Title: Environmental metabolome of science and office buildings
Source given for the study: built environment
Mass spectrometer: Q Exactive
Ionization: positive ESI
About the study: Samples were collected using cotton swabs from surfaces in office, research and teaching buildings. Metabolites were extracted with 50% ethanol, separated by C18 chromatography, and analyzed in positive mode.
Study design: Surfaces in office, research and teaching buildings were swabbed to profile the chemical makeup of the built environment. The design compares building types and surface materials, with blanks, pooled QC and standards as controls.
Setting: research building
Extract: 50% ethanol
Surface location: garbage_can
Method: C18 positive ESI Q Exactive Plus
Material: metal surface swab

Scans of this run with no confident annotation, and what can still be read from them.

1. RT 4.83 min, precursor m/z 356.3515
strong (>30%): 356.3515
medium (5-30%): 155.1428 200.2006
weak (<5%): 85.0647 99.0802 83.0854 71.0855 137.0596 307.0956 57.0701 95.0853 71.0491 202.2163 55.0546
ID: Ion formula probably C22H46NO2+. Estimated probability 0.77.
Fragment ions: 356.3515 C22H46NO2+ precursor | 202.2163 C12H28NO+ | 200.2006 C12H26NO+ | 155.1428 C10H19O+ | 99.0802 C6H11O+ | 95.0853 C7H11+ | 85.0647 C5H9O+ | 83.0854 C6H11+ | 71.0855 C5H11+ | 71.0491 C4H7O+ | 57.0701 C4H9+ | 55.0546 C4H7+

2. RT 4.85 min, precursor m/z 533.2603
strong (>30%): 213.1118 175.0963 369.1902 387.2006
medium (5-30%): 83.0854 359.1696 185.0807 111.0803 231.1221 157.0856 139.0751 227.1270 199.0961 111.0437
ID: Ion formula probably C25H41O12+. Estimated probability 0.55.
Fragment ions: 387.2006 C19H31O8+ | 369.1902 C19H29O7+ | 359.1696 C17H27O8+ | 231.1221 C11H19O5+ | 227.1270 C12H19O4+ | 213.1118 C11H17O4+ | 199.0961 C10H15O4+ | 185.0807 C9H13O4+ | 175.0963 C8H15O4+ | 157.0856 C8H13O3+ | 139.0751 C8H11O2+ | 111.0803 C7H11O+ | 111.0437 C6H7O2+ | 83.0854 C6H11+

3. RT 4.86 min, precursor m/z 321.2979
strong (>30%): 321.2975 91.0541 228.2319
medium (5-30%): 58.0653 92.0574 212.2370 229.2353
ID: Composition C21H38NO+; not identified further. What was isolated is the M+1 isotope of that ion. Estimated probability 0.93.
